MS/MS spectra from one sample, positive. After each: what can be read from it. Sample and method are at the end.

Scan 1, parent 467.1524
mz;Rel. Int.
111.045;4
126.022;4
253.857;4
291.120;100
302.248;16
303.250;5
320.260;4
Ion formula probably C20H28NaO11+. RT 270 s.
Fragment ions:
  111.045 C6H7O2+
  291.120 C14H20NaO5+

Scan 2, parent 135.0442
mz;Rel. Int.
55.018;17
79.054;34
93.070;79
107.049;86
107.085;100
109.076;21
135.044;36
Composition C8H7O2+; not identified further. RT 314 s.

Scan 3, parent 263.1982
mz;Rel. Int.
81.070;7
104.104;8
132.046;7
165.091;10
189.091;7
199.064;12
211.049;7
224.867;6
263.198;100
Composition C15H28NaO2+; not identified further. This ion alone may not settle the call. RT 375 s.

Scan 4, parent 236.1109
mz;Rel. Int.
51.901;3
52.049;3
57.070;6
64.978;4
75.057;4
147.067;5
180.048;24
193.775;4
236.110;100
C13H18NOS+; most likely C13H17NOS as [M+H]+. No structure assigned. A better scan would help confirm this. RT 343 s.
Fragment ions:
  57.070 C4H9+
  147.067 C9H9NO+•
  180.048 C9H10NOS+
  236.110 C13H18NOS+ precursor

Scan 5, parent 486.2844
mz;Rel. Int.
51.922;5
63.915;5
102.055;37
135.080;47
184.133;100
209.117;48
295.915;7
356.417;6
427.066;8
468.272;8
Ion formula probably C28H40NO6+. RT 308 s.
Fragment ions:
  102.055 C4H8NO2+
  135.080 C9H11O+
  184.133 C10H18NO2+
  209.117 C12H17O3+
Chance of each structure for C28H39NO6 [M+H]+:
  CC(C)(c1ccc(OCC(O)CO)cc1)c1ccc(OCC(O)CN(C=O)C2CCCCC2)cc1 (in silico) 10%
  not listed 90%

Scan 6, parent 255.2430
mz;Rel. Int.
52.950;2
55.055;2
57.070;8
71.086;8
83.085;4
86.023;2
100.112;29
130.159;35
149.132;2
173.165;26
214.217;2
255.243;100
[M+H]+ of C15H30N2O, probably 1-cyclohexyl-3-octylurea, CCCCCCCCNC(=O)NC1CCCCC1. Likely class: Organic carbonic acids and derivatives. RT 373 s.
Fragment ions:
  55.055 C4H7+
  57.070 C4H9+ (piece *CCCC)
  71.086 C5H11+ (piece *CCCCC)
  83.085 C6H11+
  100.112 C6H14N+ (piece *NC1CCCCC1)
  130.159 C8H20N+ (piece *NCCCCCCCC)
  173.165 C9H21N2O+
  214.217 C13H28NO+
  255.243 C15H31N2O+ precursor
Chance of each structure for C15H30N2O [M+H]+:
  1-cyclohexyl-3-octylurea, CCCCCCCCNC(=O)NC1CCCCC1 78%
  not listed 22%

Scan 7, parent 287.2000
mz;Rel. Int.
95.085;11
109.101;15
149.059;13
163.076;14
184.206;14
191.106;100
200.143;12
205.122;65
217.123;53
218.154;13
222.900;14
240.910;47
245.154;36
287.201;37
Ion formula probably C19H27O2+. RT 335 s.
Fragment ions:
  95.085 C7H11+
  109.101 C8H13+
  149.059 C9H9O2+
  163.076 C10H11O2+
  191.106 C12H15O2+
  205.122 C13H17O2+
  245.154 C16H21O2+
  287.201 C19H27O2+ precursor
Chance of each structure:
  C=C(C)C1CCC2(C)CC1c1c(O)cc(CCC)cc1O2 as [M+H]+ 22%
  C=C(C)C1CCC2CC1c1c(O)cc(CCCC)cc1O2 as [M+H]+ 10%
  Cannabiglendol, CCCc1cc(O)c2c(c1)OC1(C)CCC(C(C)(C)O)C2C1 as [M+H-H2O]+ 10%
  C=C(C)C1CC2(C)CCC1c1c(O)cc(CCC)cc1O2 as [M+H]+ 9%
  C=C(C)C1CCC(C)C2Oc3cc(CCC)cc(O)c3C12 as [M+H]+ 4%
  not listed 45%

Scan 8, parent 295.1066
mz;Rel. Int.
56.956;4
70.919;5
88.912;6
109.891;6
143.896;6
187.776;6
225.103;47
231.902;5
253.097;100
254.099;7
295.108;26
Tentative formulas, best first: C17H15N2O3+ (score 0.13, explains 47%). RT 532 s.

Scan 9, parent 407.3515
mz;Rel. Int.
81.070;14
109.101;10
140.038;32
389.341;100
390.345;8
C26H47O3+; most likely C26H46O3 as [M+H]+. No structure assigned. RT 450 s.
Fragment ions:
  81.070 C6H9+
  109.101 C8H13+
  389.341 C26H45O2+

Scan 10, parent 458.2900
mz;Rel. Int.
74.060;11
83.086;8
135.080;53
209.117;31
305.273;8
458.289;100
Ion formula probably C27H40NO5+. RT 250 s.
Fragment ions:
  74.060 C3H8NO+
  83.086 C6H11+
  135.080 C9H11O+
  209.117 C12H17O3+
  458.289 C27H40NO5+ precursor

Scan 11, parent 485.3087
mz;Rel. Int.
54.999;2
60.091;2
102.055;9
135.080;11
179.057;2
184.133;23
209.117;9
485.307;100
By mass alone: 135.080 C9H11O+, 102.055 C4H8NO2+. RT 313 s.

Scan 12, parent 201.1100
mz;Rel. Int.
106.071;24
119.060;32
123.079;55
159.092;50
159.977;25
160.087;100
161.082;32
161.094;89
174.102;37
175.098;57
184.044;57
By mass alone: 119.060 C7H7N2+. RT 706 s.

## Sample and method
Organism or sample type: Homo sapiens
Instrument: Q Exactive
Sampling clock time: 8:05
Extract: methanol-water (4:1)
Clinical group: healthy baseline
Method: C18 positive mode Q Exactive
Material: blood plasma
Time: Visit1
Project: ONR Primary - Human-Plasma
Tags: GNPS, metabolomics, sleep, humans
Repository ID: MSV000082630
